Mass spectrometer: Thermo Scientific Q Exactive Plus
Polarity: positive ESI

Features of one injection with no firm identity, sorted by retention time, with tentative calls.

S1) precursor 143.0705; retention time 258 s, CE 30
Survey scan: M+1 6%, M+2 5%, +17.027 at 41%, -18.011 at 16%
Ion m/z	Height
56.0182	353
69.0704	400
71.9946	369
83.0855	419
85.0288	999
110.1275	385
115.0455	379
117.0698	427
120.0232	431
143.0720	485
Best ion formula, uncertain: C7H11O3+. This scan alone may not settle the call.

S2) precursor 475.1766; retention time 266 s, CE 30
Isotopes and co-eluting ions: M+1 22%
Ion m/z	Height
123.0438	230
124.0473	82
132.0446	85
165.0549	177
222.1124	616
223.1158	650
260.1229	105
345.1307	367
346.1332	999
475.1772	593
Best ion formula, uncertain: C20H24N7O7+. What was isolated is the M+1 isotope of that ion. Confidence 0.87.

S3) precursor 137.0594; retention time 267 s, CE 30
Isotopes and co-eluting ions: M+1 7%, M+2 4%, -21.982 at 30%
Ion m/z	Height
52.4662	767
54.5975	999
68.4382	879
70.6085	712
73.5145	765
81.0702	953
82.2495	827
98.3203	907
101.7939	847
Composition C8H9O2+; not identified further. May be an in-source fragment. Much of the strong signal is not assigned to this ion.
